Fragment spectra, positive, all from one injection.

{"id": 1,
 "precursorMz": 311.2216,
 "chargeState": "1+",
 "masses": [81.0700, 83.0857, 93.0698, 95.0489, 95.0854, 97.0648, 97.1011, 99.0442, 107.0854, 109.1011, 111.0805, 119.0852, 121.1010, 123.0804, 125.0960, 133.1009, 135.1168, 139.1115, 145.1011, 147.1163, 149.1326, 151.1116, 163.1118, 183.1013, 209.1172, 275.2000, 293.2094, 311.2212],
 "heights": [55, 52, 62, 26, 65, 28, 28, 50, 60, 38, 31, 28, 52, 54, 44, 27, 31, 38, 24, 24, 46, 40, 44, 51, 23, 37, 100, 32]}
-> The ion is C18H31O4+. Confidence 1.00. RT = 292 s.
Structure candidates for C18H30O4 [M+H]+, most likely first: 0.17 Sterebin A, CC(=O)C=CC1C(C)(O)C(O)C(O)C2C(C)(C)CCCC21C; 0.83 not listed
Peak formulas, by exact mass: 81.0700 C6H9+; 83.0857 C6H11+; 93.0698 C7H9+; 95.0489 C6H7O+; 95.0854 C7H11+; 97.0648 C6H9O+; 97.1011 C7H13+; 99.0442 C5H7O2+; 107.0854 C8H11+; 109.1011 C8H13+; 111.0805 C7H11O+; 119.0852 C9H11+; 121.1010 C9H13+; 123.0804 C8H11O+; 125.0960 C8H13O+; 133.1009 C10H13+; 135.1168 C10H15+; 139.1115 C9H15O+; 145.1011 C11H13+; 147.1163 C11H15+; 149.1326 C11H17+; 151.1116 C10H15O+; 163.1118 C11H15O+; 183.1013 C10H15O3+; 209.1172 C12H17O3+; 275.2000 C18H27O2+ (loss of 2 H2O); 311.2212 C18H31O4+ precursor

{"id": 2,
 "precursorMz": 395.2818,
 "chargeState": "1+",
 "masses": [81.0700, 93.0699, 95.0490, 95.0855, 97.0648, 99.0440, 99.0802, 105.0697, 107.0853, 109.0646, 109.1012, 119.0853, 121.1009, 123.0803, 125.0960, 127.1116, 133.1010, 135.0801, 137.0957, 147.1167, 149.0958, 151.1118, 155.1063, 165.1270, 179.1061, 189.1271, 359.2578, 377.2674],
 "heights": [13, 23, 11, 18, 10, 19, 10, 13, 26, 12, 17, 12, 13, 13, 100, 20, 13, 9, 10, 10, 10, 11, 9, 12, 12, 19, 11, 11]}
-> By mass alone: 165.1270 C11H17O+, 155.1063 C9H15O2+, 151.1118 C10H15O+, 149.0958 C10H13O+, 147.1167 C11H15+, 137.0957 C9H13O+, 135.0801 C9H11O+, 133.1010 C10H13+, 127.1116 C8H15O+, 125.0960 C8H13O+, 123.0803 C8H11O+, 121.1009 C9H13+, 119.0853 C9H11+, 109.1012 C8H13+, 109.0646 C7H9O+, 107.0853 C8H11+, 105.0697 C8H9+, 99.0802 C6H11O+, 99.0440 C5H7O2+, 97.0648 C6H9O+, 95.0855 C7H11+, 95.0490 C6H7O+, 93.0699 C7H9+, 81.0700 C6H9+. Formula candidates: C20H43O5S+, score 0.25; C22H40N2O2P+, score 0.12. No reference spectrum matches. RT = 295 s

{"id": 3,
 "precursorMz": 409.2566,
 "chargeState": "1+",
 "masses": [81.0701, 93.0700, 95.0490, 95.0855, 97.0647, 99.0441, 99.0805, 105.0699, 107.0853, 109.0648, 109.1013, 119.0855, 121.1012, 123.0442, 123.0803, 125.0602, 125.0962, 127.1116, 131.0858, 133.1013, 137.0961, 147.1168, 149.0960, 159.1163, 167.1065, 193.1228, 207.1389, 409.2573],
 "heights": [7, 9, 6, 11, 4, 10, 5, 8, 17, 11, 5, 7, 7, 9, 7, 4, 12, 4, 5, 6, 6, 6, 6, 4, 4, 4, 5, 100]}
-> Best ion formula, uncertain: C23H37O6+. This scan alone may not settle the call. Confidence 0.78. RT = 295 s.
Peak formulas, by exact mass: 81.0701 C6H9+; 93.0700 C7H9+; 95.0490 C6H7O+; 95.0855 C7H11+; 97.0647 C6H9O+; 99.0441 C5H7O2+; 99.0805 C6H11O+; 105.0699 C8H9+; 107.0853 C8H11+; 109.0648 C7H9O+; 109.1013 C8H13+; 119.0855 C9H11+; 121.1012 C9H13+; 123.0442 C7H7O2+; 123.0803 C8H11O+; 125.0602 C7H9O2+; 125.0962 C8H13O+; 127.1116 C8H15O+; 131.0858 C10H11+; 133.1013 C10H13+; 137.0961 C9H13O+; 147.1168 C11H15+; 149.0960 C10H13O+; 159.1163 C12H15+; 167.1065 C10H15O2+; 193.1228 C12H17O2+; 409.2573 C23H37O6+ precursor

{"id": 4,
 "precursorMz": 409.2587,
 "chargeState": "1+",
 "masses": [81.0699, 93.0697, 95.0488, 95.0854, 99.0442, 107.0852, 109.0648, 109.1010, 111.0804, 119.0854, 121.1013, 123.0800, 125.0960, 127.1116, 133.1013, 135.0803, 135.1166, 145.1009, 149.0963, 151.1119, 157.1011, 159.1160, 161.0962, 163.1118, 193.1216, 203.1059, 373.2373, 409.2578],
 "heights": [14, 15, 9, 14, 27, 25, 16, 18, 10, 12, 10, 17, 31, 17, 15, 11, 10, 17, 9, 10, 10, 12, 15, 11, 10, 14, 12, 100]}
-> The ion is C23H37O6+. This scan alone may not settle the call. Confidence 0.92. RT = 301 s.
Peak formulas, by exact mass: 81.0699 C6H9+; 93.0697 C7H9+; 95.0488 C6H7O+; 95.0854 C7H11+; 99.0442 C5H7O2+; 107.0852 C8H11+; 109.0648 C7H9O+; 109.1010 C8H13+; 111.0804 C7H11O+; 119.0854 C9H11+; 121.1013 C9H13+; 123.0800 C8H11O+; 125.0960 C8H13O+; 127.1116 C8H15O+; 133.1013 C10H13+; 135.0803 C9H11O+; 135.1166 C10H15+; 145.1009 C11H13+; 149.0963 C10H13O+; 151.1119 C10H15O+; 157.1011 C12H13+; 159.1160 C12H15+; 161.0962 C11H13O+; 163.1118 C11H15O+; 193.1216 C12H17O2+; 203.1059 C13H15O2+; 373.2373 C23H33O4+ (loss of 2 H2O); 409.2578 C23H37O6+ precursor

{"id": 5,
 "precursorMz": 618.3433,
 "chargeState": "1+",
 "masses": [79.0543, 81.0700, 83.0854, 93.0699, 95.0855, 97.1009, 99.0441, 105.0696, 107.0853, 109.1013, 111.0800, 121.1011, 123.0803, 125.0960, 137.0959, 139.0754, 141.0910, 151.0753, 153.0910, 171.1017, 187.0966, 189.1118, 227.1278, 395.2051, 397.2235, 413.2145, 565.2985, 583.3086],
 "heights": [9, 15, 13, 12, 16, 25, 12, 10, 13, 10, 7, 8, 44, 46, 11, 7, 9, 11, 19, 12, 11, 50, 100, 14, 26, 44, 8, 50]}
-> By mass alone: 171.1017 C9H15O3+, 153.0910 C9H13O2+, 151.0753 C9H11O2+, 141.0910 C8H13O2+, 139.0754 C8H11O2+, 137.0959 C9H13O+, 125.0960 C8H13O+, 123.0803 C8H11O+, 121.1011 C9H13+, 111.0800 C7H11O+, 109.1013 C8H13+, 107.0853 C8H11+, 105.0696 C8H9+, 99.0441 C5H7O2+, 97.1009 C7H13+, 95.0855 C7H11+, 93.0699 C7H9+, 83.0854 C6H11+, 81.0700 C6H9+, 79.0543 C6H7+. No formula scored well. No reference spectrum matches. RT = 307 s

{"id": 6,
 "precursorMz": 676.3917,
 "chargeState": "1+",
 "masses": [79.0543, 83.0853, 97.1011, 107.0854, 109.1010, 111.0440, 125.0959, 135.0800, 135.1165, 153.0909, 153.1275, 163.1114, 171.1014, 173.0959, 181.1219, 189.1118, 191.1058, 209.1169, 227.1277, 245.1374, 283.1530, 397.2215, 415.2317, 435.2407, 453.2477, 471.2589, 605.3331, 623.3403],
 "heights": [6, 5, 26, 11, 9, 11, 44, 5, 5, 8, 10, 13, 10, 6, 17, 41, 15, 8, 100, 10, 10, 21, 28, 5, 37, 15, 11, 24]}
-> By mass alone: 171.1014 C9H15O3+, 163.1114 C11H15O+, 153.1275 C10H17O+, 153.0909 C9H13O2+, 135.0800 C9H11O+, 125.0959 C8H13O+, 111.0440 C6H7O2+, 109.1010 C8H13+, 107.0854 C8H11+, 97.1011 C7H13+, 83.0853 C6H11+, 79.0543 C6H7+. Formula candidates: C33H58NO13+, score 0.13. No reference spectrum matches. RT = 314 s

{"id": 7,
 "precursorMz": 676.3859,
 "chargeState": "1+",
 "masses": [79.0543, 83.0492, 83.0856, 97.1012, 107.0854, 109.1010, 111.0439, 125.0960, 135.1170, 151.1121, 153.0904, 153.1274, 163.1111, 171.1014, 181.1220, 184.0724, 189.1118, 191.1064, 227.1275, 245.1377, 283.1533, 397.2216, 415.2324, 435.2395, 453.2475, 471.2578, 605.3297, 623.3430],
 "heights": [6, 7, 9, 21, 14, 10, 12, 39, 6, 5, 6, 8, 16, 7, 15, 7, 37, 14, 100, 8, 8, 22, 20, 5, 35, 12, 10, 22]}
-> By mass alone: 171.1014 C9H15O3+, 153.1274 C10H17O+, 135.1170 C10H15+, 125.0960 C8H13O+, 111.0439 C6H7O2+, 109.1010 C8H13+, 107.0854 C8H11+, 97.1012 C7H13+, 83.0856 C6H11+, 83.0492 C5H7O+, 79.0543 C6H7+. No formula scored well. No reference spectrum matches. RT = 315 s

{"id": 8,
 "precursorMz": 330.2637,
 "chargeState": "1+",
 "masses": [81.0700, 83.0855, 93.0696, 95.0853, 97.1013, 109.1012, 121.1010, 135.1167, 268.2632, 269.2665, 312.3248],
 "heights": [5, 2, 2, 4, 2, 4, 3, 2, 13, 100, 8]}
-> Likely formula C18H32O4 ([M+NH4]+, ion C18H36NO4+). Much of the strong signal is not assigned to this ion. RT = 319 s

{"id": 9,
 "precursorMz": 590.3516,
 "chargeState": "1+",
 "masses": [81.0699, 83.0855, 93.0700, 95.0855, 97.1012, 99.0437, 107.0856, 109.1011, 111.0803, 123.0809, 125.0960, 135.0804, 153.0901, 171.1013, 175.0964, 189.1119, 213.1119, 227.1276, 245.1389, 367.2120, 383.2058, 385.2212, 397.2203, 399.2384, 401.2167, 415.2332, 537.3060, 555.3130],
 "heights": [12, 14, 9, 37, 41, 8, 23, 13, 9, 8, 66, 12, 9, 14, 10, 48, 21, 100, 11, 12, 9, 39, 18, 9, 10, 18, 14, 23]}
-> Mass differences fit H2O + NH3 to 555.3130. By mass alone: 171.1013 C9H15O3+, 135.0804 C9H11O+, 125.0960 C8H13O+, 123.0809 C8H11O+, 111.0803 C7H11O+, 109.1011 C8H13+, 107.0856 C8H11+, 99.0437 C5H7O2+, 97.1012 C7H13+, 95.0855 C7H11+, 93.0700 C7H9+, 83.0855 C6H11+, 81.0699 C6H9+. Formula candidates: C29H52NO11+, score 0.40. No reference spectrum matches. RT = 320 s

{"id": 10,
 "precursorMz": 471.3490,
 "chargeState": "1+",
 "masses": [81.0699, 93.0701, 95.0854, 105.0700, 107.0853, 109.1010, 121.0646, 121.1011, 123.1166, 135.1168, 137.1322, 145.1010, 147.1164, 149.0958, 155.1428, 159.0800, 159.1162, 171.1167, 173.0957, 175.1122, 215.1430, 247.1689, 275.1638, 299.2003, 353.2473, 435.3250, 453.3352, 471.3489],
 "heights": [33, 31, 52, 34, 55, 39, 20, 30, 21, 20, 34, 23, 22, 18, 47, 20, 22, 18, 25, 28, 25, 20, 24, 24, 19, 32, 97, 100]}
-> By mass alone: 171.1167 C13H15+, 159.1162 C12H15+, 155.1428 C10H19O+, 149.0958 C10H13O+, 147.1164 C11H15+, 145.1010 C11H13+, 137.1322 C10H17+, 135.1168 C10H15+, 123.1166 C9H15+, 121.1011 C9H13+, 121.0646 C8H9O+, 109.1010 C8H13+, 107.0853 C8H11+, 105.0700 C8H9+, 95.0854 C7H11+, 93.0701 C7H9+, 81.0699 C6H9+. No formula scored well. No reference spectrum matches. RT = 331 s

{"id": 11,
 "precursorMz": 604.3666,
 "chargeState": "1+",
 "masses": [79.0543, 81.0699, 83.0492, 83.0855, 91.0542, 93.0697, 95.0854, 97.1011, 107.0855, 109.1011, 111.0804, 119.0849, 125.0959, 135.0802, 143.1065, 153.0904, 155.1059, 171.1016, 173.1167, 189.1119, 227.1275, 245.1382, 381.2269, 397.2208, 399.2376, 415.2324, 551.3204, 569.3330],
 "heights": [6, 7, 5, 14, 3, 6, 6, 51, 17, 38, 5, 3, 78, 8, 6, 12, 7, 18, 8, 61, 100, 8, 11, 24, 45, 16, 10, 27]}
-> Best ion formula, uncertain: C30H54NO11+. RT = 332 s.
Peak formulas, by exact mass: 79.0543 C6H7+; 81.0699 C6H9+; 83.0492 C5H7O+; 83.0855 C6H11+; 93.0697 C7H9+; 95.0854 C7H11+; 97.1011 C7H13+; 107.0855 C8H11+; 109.1011 C8H13+; 111.0804 C7H11O+; 125.0959 C8H13O+; 135.0802 C9H11O+; 143.1065 C8H15O2+; 153.0904 C9H13O2+; 155.1059 C9H15O2+; 171.1016 C9H15O3+; 173.1167 C9H17O3+; 189.1119 C9H17O4+; 227.1275 C12H19O4+; 245.1382 C12H21O5+; 381.2269 C21H33O6+; 397.2208 C21H33O7+; 399.2376 C21H35O7+; 415.2324 C21H35O8+; 551.3204 C30H47O9+ (loss of 2 H2O + NH3); 569.3330 C30H49O10+ (loss of H2O + NH3)

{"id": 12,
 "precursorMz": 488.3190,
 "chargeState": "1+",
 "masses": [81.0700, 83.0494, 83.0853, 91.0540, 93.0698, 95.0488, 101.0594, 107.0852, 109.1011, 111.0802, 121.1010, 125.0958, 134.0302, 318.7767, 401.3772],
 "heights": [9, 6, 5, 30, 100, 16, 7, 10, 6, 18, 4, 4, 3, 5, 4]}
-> By mass alone: 111.0802 C7H11O+, 109.1011 C8H13+, 107.0852 C8H11+, 101.0594 C5H9O2+, 95.0488 C6H7O+, 93.0698 C7H9+, 91.0540 C7H7+, 83.0494 C5H7O+, 81.0700 C6H9+. Commonly read as 91.0540 (benzyl or tropylium), though other structures fit. Formula candidates: C29H46NO3S+, score 0.47; C23H47NNaO8+, score 0.41. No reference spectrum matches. RT = 342 s

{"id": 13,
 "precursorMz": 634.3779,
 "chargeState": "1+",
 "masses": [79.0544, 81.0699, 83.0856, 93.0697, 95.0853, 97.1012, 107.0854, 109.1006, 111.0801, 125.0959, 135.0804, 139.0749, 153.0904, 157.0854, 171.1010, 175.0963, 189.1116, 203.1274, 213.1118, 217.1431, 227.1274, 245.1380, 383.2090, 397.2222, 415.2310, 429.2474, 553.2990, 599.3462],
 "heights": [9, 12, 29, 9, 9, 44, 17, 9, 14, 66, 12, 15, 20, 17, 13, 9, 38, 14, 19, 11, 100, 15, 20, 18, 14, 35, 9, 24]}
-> Likely formula C31H52O12 ([M+NH4]+, ion C31H56NO12+). Confidence 0.88. RT = 347 s.
Peak formulas, by exact mass: 79.0544 C6H7+; 81.0699 C6H9+; 83.0856 C6H11+; 93.0697 C7H9+; 95.0853 C7H11+; 97.1012 C7H13+; 107.0854 C8H11+; 109.1006 C8H13+; 111.0801 C7H11O+; 125.0959 C8H13O+; 135.0804 C9H11O+; 139.0749 C8H11O2+; 153.0904 C9H13O2+; 157.0854 C8H13O3+; 171.1010 C9H15O3+; 175.0963 C8H15O4+; 189.1116 C9H17O4+; 203.1274 C10H19O4+; 213.1118 C11H17O4+; 217.1431 C11H21O4+; 227.1274 C12H19O4+; 245.1380 C12H21O5+; 397.2222 C21H33O7+; 415.2310 C21H35O8+; 429.2474 C22H37O8+; 553.2990 C29H45O10+ (loss of C2H11NO2)

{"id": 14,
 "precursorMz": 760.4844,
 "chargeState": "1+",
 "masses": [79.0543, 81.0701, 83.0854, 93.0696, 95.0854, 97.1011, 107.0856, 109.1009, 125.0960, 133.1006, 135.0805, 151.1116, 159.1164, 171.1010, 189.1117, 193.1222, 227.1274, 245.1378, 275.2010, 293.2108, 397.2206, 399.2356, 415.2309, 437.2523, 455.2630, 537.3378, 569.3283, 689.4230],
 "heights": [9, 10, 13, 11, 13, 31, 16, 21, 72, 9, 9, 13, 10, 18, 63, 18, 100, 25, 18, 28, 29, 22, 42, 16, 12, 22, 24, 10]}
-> Likely formula C39H66O13 ([M+NH4]+, ion C39H70NO13+). Confidence 0.86. RT = 348 s.
Peak formulas, by exact mass: 79.0543 C6H7+; 81.0701 C6H9+; 83.0854 C6H11+; 93.0696 C7H9+; 95.0854 C7H11+; 97.1011 C7H13+; 107.0856 C8H11+; 109.1009 C8H13+; 125.0960 C8H13O+; 133.1006 C10H13+; 135.0805 C9H11O+; 151.1116 C10H15O+; 159.1164 C12H15+; 171.1010 C9H15O3+; 189.1117 C9H17O4+; 193.1222 C12H17O2+; 227.1274 C12H19O4+; 245.1378 C12H21O5+; 275.2010 C18H27O2+; 293.2108 C18H29O3+; 397.2206 C21H33O7+; 399.2356 C21H35O7+; 415.2309 C21H35O8+; 437.2523 C24H37O7+; 455.2630 C24H39O8+; 689.4230 C39H61O10+ (loss of H9NO3)

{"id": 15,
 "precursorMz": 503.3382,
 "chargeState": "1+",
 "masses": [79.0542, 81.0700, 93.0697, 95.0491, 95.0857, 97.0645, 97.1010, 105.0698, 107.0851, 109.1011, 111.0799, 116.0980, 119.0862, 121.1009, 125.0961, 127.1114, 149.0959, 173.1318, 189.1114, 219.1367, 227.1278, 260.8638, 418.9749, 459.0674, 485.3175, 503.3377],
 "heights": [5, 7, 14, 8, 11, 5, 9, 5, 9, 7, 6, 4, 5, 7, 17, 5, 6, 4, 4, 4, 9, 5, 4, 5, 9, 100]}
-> By mass alone: 173.1318 C13H17+, 149.0959 C10H13O+, 127.1114 C8H15O+, 125.0961 C8H13O+, 121.1009 C9H13+, 111.0799 C7H11O+, 109.1011 C8H13+, 107.0851 C8H11+, 105.0698 C8H9+, 97.1010 C7H13+, 97.0645 C6H9O+, 95.0857 C7H11+, 95.0491 C6H7O+, 93.0697 C7H9+, 81.0700 C6H9+, 79.0542 C6H7+. No formula scored well. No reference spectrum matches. RT = 362 s

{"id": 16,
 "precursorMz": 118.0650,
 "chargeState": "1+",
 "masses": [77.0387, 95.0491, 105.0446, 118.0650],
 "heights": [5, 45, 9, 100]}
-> Best ion formula, uncertain: C8H8N+. RT = 370 s

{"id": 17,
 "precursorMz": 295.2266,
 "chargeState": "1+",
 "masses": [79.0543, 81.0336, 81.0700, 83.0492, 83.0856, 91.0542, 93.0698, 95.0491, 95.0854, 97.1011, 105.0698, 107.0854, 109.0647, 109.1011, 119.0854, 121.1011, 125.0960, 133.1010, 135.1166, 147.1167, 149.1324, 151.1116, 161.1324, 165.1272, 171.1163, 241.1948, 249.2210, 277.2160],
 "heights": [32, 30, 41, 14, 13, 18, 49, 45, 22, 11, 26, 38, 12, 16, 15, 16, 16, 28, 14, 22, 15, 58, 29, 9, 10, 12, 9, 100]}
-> Likely formula C18H30O3 ([M+H]+, ion C18H31O3+). Likely class: Fatty Acyls. Confidence 0.97. RT = 371 s.
Peak formulas, by exact mass: 79.0543 C6H7+; 81.0336 C5H5O+; 81.0700 C6H9+; 83.0492 C5H7O+; 83.0856 C6H11+; 91.0542 C7H7+; 93.0698 C7H9+; 95.0491 C6H7O+; 95.0854 C7H11+; 97.1011 C7H13+; 105.0698 C8H9+; 107.0854 C8H11+; 109.0647 C7H9O+; 109.1011 C8H13+; 119.0854 C9H11+; 121.1011 C9H13+; 125.0960 C8H13O+; 133.1010 C10H13+; 135.1166 C10H15+; 147.1167 C11H15+; 149.1324 C11H17+; 151.1116 C10H15O+; 161.1324 C12H17+; 165.1272 C11H17O+; 241.1948 C18H25+ (loss of 3 H2O); 249.2210 C17H29O+ (loss of CH2O2); 277.2160 C18H29O2+ (loss of H2O)

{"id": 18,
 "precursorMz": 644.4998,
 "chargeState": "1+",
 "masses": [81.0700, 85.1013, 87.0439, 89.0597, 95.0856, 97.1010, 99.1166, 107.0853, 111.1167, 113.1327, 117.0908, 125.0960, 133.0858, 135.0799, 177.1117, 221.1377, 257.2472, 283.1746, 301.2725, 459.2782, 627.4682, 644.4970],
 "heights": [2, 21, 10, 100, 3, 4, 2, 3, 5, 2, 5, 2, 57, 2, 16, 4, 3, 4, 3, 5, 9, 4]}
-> By mass alone: 133.0858 C6H13O3+, 117.0908 C6H13O2+, 89.0597 C4H9O2+, 87.0439 C4H7O2+, 85.1013 C6H13+. Commonly read as 133.0858 (polyethylene glycol unit), 89.0597 (polyethylene glycol unit), though other structures fit. No formula scored well. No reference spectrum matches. RT = 371 s

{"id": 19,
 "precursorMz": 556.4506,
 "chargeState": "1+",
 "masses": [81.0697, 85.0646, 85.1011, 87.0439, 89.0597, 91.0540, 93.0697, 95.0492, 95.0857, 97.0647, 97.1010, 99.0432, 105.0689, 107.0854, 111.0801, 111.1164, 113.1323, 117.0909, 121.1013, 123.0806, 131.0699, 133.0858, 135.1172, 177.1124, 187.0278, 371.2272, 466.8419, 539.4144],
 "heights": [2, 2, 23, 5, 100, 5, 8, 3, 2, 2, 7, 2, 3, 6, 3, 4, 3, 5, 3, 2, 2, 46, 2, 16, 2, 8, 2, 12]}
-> By mass alone: 133.0858 C6H13O3+, 107.0854 C8H11+, 97.1010 C7H13+, 93.0697 C7H9+, 89.0597 C4H9O2+, 87.0439 C4H7O2+, 85.1011 C6H13+. Commonly read as 133.0858 (polyethylene glycol unit), 89.0597 (polyethylene glycol unit), though other structures fit. No formula scored well. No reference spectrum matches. RT = 372 s

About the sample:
Organism listed for the study: Homo sapiens
MS platform: Q Exactive
Preparation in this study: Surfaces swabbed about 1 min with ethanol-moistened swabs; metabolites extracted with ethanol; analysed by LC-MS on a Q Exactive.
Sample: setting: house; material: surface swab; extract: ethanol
Dataset: Homechem LCMS data
